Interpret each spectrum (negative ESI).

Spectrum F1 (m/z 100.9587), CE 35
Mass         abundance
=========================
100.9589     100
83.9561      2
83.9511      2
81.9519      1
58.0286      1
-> Likely inorganic or metal-containing ion. The spectrum may be mixed. RT = 873 s

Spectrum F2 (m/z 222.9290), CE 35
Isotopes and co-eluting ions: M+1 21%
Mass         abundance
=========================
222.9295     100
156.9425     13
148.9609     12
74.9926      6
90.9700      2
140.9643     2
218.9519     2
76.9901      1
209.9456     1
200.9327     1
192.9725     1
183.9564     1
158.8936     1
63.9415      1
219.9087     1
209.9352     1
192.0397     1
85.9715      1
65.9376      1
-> Likely inorganic or metal-containing ion. RT = 856 s

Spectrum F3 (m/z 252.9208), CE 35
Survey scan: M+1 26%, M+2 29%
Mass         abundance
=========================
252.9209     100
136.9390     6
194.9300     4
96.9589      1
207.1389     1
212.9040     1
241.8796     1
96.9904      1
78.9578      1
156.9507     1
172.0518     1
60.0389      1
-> Likely inorganic or metal-containing ion. RT = 862 s

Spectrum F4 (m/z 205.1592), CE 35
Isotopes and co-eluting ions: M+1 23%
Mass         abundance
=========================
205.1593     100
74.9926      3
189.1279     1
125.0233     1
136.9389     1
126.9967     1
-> Best ion formula, uncertain: C14H21O-. A better scan would help confirm this. RT = 862 s

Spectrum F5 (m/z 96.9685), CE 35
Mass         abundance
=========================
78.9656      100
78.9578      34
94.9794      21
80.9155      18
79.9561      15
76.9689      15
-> Likely inorganic or metal-containing ion. RT = 852 s

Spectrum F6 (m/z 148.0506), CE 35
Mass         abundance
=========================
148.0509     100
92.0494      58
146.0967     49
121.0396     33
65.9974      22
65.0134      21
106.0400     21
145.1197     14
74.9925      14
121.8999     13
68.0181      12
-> Precursor loses HCN to 121.0396, C2H2O to 106.0400. No formula scored well. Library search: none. RT = 871 s

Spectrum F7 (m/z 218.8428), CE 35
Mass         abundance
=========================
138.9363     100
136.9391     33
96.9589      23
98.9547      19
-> Likely inorganic or metal-containing ion. RT = 871 s

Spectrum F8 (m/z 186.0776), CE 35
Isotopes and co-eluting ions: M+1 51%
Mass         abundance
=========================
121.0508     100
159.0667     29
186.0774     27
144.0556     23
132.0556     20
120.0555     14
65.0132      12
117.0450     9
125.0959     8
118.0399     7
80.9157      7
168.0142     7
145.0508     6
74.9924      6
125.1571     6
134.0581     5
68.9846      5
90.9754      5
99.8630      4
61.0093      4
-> Precursor loses HCN to 159.0667. By mass alone: 159.0667 C7H11O4-, 145.0508 C6H9O4-. No formula scored well. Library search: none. RT = 854 s

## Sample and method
Acquired on: Q Exactive
Setting: Puget Sound seawater, 8 m depth, summer
Method: HILIC negative mode DDA
Latitude and longitude as deposited: 48.15 N, 123.01 W
Material: marine particulate matter on filter
Dose: 90 nM
Treatment: 13C7,15N-labelled homarine
Time: 0 hours
Study: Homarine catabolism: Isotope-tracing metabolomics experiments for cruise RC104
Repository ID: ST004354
